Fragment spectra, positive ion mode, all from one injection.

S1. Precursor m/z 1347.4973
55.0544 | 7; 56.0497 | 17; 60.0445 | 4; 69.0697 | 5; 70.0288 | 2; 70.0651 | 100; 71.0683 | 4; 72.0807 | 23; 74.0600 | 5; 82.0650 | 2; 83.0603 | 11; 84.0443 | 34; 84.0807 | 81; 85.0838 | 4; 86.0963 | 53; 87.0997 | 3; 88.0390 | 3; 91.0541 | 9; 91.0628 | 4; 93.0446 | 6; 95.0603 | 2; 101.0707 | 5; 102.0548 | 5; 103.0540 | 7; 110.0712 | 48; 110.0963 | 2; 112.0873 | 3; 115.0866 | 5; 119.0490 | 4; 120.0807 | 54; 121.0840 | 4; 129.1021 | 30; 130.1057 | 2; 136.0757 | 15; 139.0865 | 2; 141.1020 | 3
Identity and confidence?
Low-mass fragments fit 136.0757 C8H10NO+, 129.1021 C6H13N2O+, 120.0807 C8H10N+, 110.0712 C5H8N3+, 103.0540 C8H7+, 102.0548 C4H8NO2+, 101.0707 C4H9N2O+, 93.0446 C5H5N2+, 91.0541 C7H7+, 86.0963 C5H12N+, 84.0807 C5H10N+, 84.0443 C4H6NO+, 83.0603 C4H7N2+, 72.0807 C4H10N+, 70.0651 C4H8N+, 56.0497 C3H6N+, 55.0544 C4H7+. Possible markers: 120.0807 (phenylalanine immonium), 110.0712 (histidine immonium), 86.0963 (leucine or isoleucine immonium). No confident formula. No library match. RT = 5.1 min

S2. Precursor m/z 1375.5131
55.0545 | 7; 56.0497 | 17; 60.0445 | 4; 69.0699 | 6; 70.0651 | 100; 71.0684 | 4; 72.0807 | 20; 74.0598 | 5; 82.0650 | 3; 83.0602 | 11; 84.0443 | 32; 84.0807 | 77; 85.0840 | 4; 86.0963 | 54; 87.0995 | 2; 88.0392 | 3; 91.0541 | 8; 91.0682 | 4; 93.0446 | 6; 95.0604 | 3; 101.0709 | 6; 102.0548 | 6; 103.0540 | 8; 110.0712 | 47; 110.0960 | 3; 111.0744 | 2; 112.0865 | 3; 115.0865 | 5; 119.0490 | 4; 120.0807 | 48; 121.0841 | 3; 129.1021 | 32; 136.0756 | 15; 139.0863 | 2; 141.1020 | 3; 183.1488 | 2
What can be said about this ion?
Low-mass fragments fit 136.0756 C8H10NO+, 129.1021 C6H13N2O+, 120.0807 C8H10N+, 110.0712 C5H8N3+, 103.0540 C8H7+, 102.0548 C4H8NO2+, 101.0709 C4H9N2O+, 93.0446 C5H5N2+, 91.0541 C7H7+, 86.0963 C5H12N+, 84.0807 C5H10N+, 84.0443 C4H6NO+, 83.0602 C4H7N2+, 72.0807 C4H10N+, 70.0651 C4H8N+, 69.0699 C5H9+, 56.0497 C3H6N+, 55.0545 C4H7+. Possible markers: 120.0807 (phenylalanine immonium), 110.0712 (histidine immonium), 86.0963 (leucine or isoleucine immonium). No confident formula. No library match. RT = 5.1 min

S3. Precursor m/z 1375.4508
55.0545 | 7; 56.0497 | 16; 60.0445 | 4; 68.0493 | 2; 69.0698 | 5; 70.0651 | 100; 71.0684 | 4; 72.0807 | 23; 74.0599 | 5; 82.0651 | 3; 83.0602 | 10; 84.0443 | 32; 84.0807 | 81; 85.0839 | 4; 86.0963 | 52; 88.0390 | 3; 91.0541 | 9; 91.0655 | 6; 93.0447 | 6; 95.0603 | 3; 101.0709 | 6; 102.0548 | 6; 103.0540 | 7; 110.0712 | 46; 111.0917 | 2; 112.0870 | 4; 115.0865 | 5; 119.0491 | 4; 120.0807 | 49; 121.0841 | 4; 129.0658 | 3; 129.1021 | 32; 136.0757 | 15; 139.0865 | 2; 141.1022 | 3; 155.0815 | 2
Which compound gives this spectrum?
Low-mass fragments fit 136.0757 C8H10NO+, 129.1021 C6H13N2O+, 120.0807 C8H10N+, 110.0712 C5H8N3+, 103.0540 C8H7+, 102.0548 C4H8NO2+, 101.0709 C4H9N2O+, 93.0447 C5H5N2+, 91.0541 C7H7+, 86.0963 C5H12N+, 84.0807 C5H10N+, 84.0443 C4H6NO+, 83.0602 C4H7N2+, 74.0599 C3H8NO+, 72.0807 C4H10N+, 70.0651 C4H8N+, 69.0698 C5H9+, 56.0497 C3H6N+, 55.0545 C4H7+. Possible markers: 120.0807 (phenylalanine immonium), 110.0712 (histidine immonium), 86.0963 (leucine or isoleucine immonium). No confident formula. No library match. RT = 5.1 min

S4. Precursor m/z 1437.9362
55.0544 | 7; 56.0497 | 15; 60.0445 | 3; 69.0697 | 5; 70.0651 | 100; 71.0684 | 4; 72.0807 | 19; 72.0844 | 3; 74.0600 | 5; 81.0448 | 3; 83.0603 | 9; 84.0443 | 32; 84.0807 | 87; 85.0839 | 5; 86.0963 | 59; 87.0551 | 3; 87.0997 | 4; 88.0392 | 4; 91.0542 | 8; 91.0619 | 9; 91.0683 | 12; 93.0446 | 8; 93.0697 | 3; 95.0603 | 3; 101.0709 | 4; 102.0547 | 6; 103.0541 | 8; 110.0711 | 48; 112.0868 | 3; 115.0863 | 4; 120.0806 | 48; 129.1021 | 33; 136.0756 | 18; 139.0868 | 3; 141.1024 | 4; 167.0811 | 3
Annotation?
Low-mass fragments fit 136.0756 C8H10NO+, 129.1021 C6H13N2O+, 120.0806 C8H10N+, 110.0711 C5H8N3+, 103.0541 C8H7+, 102.0547 C4H8NO2+, 93.0446 C5H5N2+, 91.0542 C7H7+, 86.0963 C5H12N+, 84.0807 C5H10N+, 84.0443 C4H6NO+, 83.0603 C4H7N2+, 72.0807 C4H10N+, 70.0651 C4H8N+, 56.0497 C3H6N+, 55.0544 C4H7+. Possible markers: 136.0756 (tyrosine immonium), 120.0806 (phenylalanine immonium), 110.0711 (histidine immonium). No confident formula. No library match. RT = 5.1 min

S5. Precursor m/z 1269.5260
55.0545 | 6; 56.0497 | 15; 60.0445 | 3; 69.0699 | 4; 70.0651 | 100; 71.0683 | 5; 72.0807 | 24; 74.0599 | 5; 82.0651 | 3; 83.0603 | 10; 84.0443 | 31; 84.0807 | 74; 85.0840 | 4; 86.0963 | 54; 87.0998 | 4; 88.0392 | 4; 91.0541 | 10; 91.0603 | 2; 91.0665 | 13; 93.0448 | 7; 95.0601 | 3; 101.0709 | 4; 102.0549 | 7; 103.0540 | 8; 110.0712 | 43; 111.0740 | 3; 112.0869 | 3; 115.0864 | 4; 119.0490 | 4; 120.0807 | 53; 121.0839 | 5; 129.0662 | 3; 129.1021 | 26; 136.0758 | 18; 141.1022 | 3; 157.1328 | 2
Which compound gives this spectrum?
Low-mass fragments fit 136.0758 C8H10NO+, 129.1021 C6H13N2O+, 120.0807 C8H10N+, 110.0712 C5H8N3+, 103.0540 C8H7+, 102.0549 C4H8NO2+, 93.0448 C5H5N2+, 91.0541 C7H7+, 86.0963 C5H12N+, 84.0807 C5H10N+, 84.0443 C4H6NO+, 83.0603 C4H7N2+, 72.0807 C4H10N+, 70.0651 C4H8N+, 56.0497 C3H6N+, 55.0545 C4H7+. Possible markers: 136.0758 (tyrosine immonium), 120.0807 (phenylalanine immonium), 110.0712 (histidine immonium). No confident formula. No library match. RT = 5.1 min

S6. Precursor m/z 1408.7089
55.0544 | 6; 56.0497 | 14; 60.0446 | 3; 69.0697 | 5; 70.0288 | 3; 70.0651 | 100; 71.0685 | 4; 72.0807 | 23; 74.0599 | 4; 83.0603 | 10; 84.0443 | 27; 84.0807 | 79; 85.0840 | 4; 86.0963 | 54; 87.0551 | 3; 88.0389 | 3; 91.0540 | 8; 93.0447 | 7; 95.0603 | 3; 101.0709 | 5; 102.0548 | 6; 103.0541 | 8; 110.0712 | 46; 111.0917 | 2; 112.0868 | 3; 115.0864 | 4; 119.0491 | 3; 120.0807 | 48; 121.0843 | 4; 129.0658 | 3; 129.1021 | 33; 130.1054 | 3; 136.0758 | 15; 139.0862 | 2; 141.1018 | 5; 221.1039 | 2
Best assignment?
Low-mass fragments fit 141.1018 C7H13N2O+, 136.0758 C8H10NO+, 129.1021 C6H13N2O+, 120.0807 C8H10N+, 110.0712 C5H8N3+, 103.0541 C8H7+, 102.0548 C4H8NO2+, 101.0709 C4H9N2O+, 93.0447 C5H5N2+, 91.0540 C7H7+, 86.0963 C5H12N+, 84.0807 C5H10N+, 84.0443 C4H6NO+, 83.0603 C4H7N2+, 72.0807 C4H10N+, 70.0651 C4H8N+, 69.0697 C5H9+, 56.0497 C3H6N+, 55.0544 C4H7+. Possible markers: 120.0807 (phenylalanine immonium), 110.0712 (histidine immonium), 86.0963 (leucine or isoleucine immonium). No confident formula. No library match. RT = 5.1 min

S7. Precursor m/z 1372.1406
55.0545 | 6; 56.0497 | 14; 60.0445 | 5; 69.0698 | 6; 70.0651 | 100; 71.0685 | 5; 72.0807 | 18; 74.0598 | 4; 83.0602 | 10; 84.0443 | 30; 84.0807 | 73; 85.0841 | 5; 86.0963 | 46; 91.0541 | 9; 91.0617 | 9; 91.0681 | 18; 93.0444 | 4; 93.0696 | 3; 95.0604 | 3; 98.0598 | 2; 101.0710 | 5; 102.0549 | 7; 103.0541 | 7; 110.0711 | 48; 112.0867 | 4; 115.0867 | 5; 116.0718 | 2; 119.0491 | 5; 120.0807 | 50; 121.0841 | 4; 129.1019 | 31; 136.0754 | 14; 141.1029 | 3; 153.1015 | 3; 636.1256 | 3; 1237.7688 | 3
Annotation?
Low-mass fragments fit 136.0754 C8H10NO+, 129.1019 C6H13N2O+, 120.0807 C8H10N+, 115.0867 C5H11N2O+, 110.0711 C5H8N3+, 103.0541 C8H7+, 102.0549 C4H8NO2+, 101.0710 C4H9N2O+, 91.0541 C7H7+, 86.0963 C5H12N+, 84.0807 C5H10N+, 84.0443 C4H6NO+, 83.0602 C4H7N2+, 72.0807 C4H10N+, 70.0651 C4H8N+, 69.0698 C5H9+, 56.0497 C3H6N+, 55.0545 C4H7+. Possible markers: 120.0807 (phenylalanine immonium), 110.0711 (histidine immonium), 86.0963 (leucine or isoleucine immonium). No confident formula. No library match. RT = 5.1 min

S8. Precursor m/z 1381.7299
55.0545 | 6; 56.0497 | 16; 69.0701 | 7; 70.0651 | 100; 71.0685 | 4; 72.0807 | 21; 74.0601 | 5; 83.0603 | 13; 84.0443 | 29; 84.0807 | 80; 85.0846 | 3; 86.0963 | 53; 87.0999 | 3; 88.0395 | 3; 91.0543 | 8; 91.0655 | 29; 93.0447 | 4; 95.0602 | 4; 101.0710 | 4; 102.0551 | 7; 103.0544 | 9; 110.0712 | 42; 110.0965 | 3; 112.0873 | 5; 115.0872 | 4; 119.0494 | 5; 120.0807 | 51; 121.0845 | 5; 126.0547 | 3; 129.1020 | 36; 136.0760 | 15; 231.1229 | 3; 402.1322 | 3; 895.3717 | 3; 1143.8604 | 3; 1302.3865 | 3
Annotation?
Low-mass fragments fit 136.0760 C8H10NO+, 129.1020 C6H13N2O+, 120.0807 C8H10N+, 110.0712 C5H8N3+, 103.0544 C8H7+, 102.0551 C4H8NO2+, 91.0543 C7H7+, 86.0963 C5H12N+, 84.0807 C5H10N+, 84.0443 C4H6NO+, 83.0603 C4H7N2+, 72.0807 C4H10N+, 70.0651 C4H8N+, 69.0701 C5H9+, 56.0497 C3H6N+, 55.0545 C4H7+. Possible markers: 136.0760 (tyrosine immonium), 120.0807 (phenylalanine immonium), 110.0712 (histidine immonium). No confident formula. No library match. RT = 5.1 min

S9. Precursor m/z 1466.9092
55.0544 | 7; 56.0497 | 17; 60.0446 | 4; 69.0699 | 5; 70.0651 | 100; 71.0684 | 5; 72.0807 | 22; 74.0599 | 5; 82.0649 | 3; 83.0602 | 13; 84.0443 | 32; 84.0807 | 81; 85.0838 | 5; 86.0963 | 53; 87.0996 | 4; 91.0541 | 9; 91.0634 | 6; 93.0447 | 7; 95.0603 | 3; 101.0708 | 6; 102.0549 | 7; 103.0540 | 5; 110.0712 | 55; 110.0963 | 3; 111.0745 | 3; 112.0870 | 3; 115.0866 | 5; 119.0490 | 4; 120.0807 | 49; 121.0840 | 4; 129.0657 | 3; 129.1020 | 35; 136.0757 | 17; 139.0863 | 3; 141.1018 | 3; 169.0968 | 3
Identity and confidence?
Low-mass fragments fit 136.0757 C8H10NO+, 129.1020 C6H13N2O+, 120.0807 C8H10N+, 110.0712 C5H8N3+, 103.0540 C8H7+, 102.0549 C4H8NO2+, 101.0708 C4H9N2O+, 93.0447 C5H5N2+, 91.0541 C7H7+, 86.0963 C5H12N+, 84.0807 C5H10N+, 84.0443 C4H6NO+, 83.0602 C4H7N2+, 72.0807 C4H10N+, 70.0651 C4H8N+, 56.0497 C3H6N+, 55.0544 C4H7+. Possible markers: 136.0757 (tyrosine immonium), 120.0807 (phenylalanine immonium), 110.0712 (histidine immonium). No confident formula. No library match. RT = 5.1 min

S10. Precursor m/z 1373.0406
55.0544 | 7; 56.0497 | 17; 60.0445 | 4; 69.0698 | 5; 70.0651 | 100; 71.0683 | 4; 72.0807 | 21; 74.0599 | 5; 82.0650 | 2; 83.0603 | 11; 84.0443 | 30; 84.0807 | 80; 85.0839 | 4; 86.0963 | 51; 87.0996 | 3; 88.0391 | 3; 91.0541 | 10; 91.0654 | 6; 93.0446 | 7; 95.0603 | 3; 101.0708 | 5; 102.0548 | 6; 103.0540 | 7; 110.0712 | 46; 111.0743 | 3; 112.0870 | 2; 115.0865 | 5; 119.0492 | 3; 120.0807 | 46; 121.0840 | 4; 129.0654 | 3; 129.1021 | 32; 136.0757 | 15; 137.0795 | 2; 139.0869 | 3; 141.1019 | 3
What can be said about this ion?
Low-mass fragments fit 136.0757 C8H10NO+, 129.1021 C6H13N2O+, 120.0807 C8H10N+, 115.0865 C5H11N2O+, 110.0712 C5H8N3+, 103.0540 C8H7+, 102.0548 C4H8NO2+, 101.0708 C4H9N2O+, 93.0446 C5H5N2+, 91.0541 C7H7+, 86.0963 C5H12N+, 84.0807 C5H10N+, 84.0443 C4H6NO+, 83.0603 C4H7N2+, 74.0599 C3H8NO+, 72.0807 C4H10N+, 70.0651 C4H8N+, 69.0698 C5H9+, 56.0497 C3H6N+, 55.0544 C4H7+. Possible markers: 136.0757 (tyrosine immonium), 120.0807 (phenylalanine immonium), 110.0712 (histidine immonium). No confident formula. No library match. RT = 5.1 min

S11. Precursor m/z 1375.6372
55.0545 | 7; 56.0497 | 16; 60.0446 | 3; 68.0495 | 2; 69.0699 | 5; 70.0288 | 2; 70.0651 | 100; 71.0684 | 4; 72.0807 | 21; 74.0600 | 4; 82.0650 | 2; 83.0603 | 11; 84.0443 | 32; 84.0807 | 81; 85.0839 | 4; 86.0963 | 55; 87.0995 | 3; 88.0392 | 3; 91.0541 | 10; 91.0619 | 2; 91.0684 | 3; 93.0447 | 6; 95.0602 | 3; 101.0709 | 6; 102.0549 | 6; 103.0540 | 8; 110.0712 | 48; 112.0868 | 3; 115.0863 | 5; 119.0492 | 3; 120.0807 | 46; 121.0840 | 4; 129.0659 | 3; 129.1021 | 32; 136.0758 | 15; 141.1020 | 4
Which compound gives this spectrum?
Low-mass fragments fit 136.0758 C8H10NO+, 129.1021 C6H13N2O+, 120.0807 C8H10N+, 110.0712 C5H8N3+, 103.0540 C8H7+, 102.0549 C4H8NO2+, 101.0709 C4H9N2O+, 93.0447 C5H5N2+, 91.0541 C7H7+, 86.0963 C5H12N+, 84.0807 C5H10N+, 84.0443 C4H6NO+, 83.0603 C4H7N2+, 72.0807 C4H10N+, 70.0651 C4H8N+, 69.0699 C5H9+, 56.0497 C3H6N+, 55.0545 C4H7+. Possible markers: 136.0758 (tyrosine immonium), 120.0807 (phenylalanine immonium), 110.0712 (histidine immonium). No confident formula. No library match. RT = 5.1 min

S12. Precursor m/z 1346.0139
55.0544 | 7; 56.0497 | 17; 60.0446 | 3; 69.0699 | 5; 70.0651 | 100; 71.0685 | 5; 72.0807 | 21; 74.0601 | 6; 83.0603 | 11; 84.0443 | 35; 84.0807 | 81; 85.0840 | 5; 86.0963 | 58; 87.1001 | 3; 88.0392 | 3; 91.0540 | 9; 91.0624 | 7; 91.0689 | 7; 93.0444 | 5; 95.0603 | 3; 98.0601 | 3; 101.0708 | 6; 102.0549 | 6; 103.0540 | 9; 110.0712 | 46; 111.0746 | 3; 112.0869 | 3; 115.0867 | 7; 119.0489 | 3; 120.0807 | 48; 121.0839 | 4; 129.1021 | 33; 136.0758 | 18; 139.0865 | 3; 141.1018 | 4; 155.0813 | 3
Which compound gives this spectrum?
Low-mass fragments fit 136.0758 C8H10NO+, 129.1021 C6H13N2O+, 120.0807 C8H10N+, 115.0867 C5H11N2O+, 110.0712 C5H8N3+, 103.0540 C8H7+, 102.0549 C4H8NO2+, 101.0708 C4H9N2O+, 93.0444 C5H5N2+, 91.0540 C7H7+, 86.0963 C5H12N+, 84.0807 C5H10N+, 84.0443 C4H6NO+, 83.0603 C4H7N2+, 74.0601 C3H8NO+, 72.0807 C4H10N+, 70.0651 C4H8N+, 56.0497 C3H6N+, 55.0544 C4H7+. Possible markers: 136.0758 (tyrosine immonium), 120.0807 (phenylalanine immonium), 110.0712 (histidine immonium). No confident formula. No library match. RT = 5.1 min

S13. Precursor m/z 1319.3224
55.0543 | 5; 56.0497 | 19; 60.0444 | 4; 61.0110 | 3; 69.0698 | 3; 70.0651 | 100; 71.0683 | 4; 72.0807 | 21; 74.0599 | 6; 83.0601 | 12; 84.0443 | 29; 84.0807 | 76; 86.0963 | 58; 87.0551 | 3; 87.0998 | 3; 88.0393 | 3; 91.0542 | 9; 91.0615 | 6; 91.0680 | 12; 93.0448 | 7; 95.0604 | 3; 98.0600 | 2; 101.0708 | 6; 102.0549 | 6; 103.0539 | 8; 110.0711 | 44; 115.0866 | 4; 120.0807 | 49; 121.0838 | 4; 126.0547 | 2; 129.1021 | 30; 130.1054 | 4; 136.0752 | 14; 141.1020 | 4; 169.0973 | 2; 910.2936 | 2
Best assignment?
Low-mass fragments fit 136.0752 C8H10NO+, 129.1021 C6H13N2O+, 120.0807 C8H10N+, 110.0711 C5H8N3+, 103.0539 C8H7+, 102.0549 C4H8NO2+, 101.0708 C4H9N2O+, 93.0448 C5H5N2+, 91.0542 C7H7+, 86.0963 C5H12N+, 84.0807 C5H10N+, 84.0443 C4H6NO+, 83.0601 C4H7N2+, 74.0599 C3H8NO+, 72.0807 C4H10N+, 70.0651 C4H8N+, 56.0497 C3H6N+, 55.0543 C4H7+. Possible markers: 120.0807 (phenylalanine immonium), 110.0711 (histidine immonium), 86.0963 (leucine or isoleucine immonium). No confident formula. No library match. RT = 5.1 min

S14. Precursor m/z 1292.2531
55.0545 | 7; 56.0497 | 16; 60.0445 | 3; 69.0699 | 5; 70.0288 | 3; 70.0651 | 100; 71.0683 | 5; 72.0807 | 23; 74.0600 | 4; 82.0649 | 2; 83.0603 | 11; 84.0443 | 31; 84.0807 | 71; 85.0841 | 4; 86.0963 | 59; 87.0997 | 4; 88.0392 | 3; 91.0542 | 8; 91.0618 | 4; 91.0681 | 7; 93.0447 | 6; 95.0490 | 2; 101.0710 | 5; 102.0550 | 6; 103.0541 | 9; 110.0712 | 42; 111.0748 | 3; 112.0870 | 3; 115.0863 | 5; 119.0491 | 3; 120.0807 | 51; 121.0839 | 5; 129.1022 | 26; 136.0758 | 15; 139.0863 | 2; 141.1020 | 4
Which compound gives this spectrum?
Low-mass fragments fit 136.0758 C8H10NO+, 129.1022 C6H13N2O+, 120.0807 C8H10N+, 110.0712 C5H8N3+, 103.0541 C8H7+, 102.0550 C4H8NO2+, 101.0710 C4H9N2O+, 93.0447 C5H5N2+, 91.0542 C7H7+, 86.0963 C5H12N+, 84.0807 C5H10N+, 84.0443 C4H6NO+, 83.0603 C4H7N2+, 72.0807 C4H10N+, 70.0651 C4H8N+, 56.0497 C3H6N+, 55.0545 C4H7+. Possible markers: 136.0758 (tyrosine immonium), 120.0807 (phenylalanine immonium), 110.0712 (histidine immonium). No confident formula. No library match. RT = 5.1 min

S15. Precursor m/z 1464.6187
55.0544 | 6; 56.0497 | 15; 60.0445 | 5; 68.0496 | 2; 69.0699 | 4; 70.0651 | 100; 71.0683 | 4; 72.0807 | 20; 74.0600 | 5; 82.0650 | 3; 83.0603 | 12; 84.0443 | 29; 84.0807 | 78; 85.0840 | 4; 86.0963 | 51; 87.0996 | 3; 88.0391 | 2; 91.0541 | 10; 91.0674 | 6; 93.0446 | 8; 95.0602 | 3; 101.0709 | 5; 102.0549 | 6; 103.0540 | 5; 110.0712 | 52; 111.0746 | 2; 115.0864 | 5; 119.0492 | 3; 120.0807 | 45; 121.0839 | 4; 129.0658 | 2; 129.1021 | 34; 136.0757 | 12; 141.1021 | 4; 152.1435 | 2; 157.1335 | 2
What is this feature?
Low-mass fragments fit 136.0757 C8H10NO+, 129.1021 C6H13N2O+, 120.0807 C8H10N+, 110.0712 C5H8N3+, 103.0540 C8H7+, 102.0549 C4H8NO2+, 101.0709 C4H9N2O+, 93.0446 C5H5N2+, 91.0541 C7H7+, 86.0963 C5H12N+, 84.0807 C5H10N+, 84.0443 C4H6NO+, 83.0603 C4H7N2+, 72.0807 C4H10N+, 70.0651 C4H8N+, 56.0497 C3H6N+, 55.0544 C4H7+. Possible markers: 120.0807 (phenylalanine immonium), 110.0712 (histidine immonium), 86.0963 (leucine or isoleucine immonium). No confident formula. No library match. RT = 5.1 min

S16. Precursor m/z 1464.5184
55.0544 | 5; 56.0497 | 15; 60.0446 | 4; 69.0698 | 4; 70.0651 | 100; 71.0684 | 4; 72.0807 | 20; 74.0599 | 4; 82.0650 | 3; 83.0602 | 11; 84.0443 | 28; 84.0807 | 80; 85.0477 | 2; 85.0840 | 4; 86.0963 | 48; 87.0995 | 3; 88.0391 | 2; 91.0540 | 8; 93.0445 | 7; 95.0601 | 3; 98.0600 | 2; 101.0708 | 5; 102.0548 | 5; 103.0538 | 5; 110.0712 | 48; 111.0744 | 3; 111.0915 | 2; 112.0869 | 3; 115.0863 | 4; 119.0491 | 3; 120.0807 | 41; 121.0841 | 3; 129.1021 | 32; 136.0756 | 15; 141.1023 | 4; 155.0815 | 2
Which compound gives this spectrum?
Low-mass fragments fit 136.0756 C8H10NO+, 129.1021 C6H13N2O+, 120.0807 C8H10N+, 110.0712 C5H8N3+, 103.0538 C8H7+, 102.0548 C4H8NO2+, 93.0445 C5H5N2+, 91.0540 C7H7+, 86.0963 C5H12N+, 84.0807 C5H10N+, 84.0443 C4H6NO+, 83.0602 C4H7N2+, 72.0807 C4H10N+, 70.0651 C4H8N+, 56.0497 C3H6N+, 55.0544 C4H7+. Possible markers: 136.0756 (tyrosine immonium), 120.0807 (phenylalanine immonium), 110.0712 (histidine immonium). No confident formula. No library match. RT = 5.1 min

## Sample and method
Species: Mus musculus
Acquired on: Q Exactive
This injection: genotype: Baat knockout; extract: 70% methanol; material: blood serum
Study: BAAT knockout mouse metabolome
Tags: Mouse, bile acid, BAAT
Accession: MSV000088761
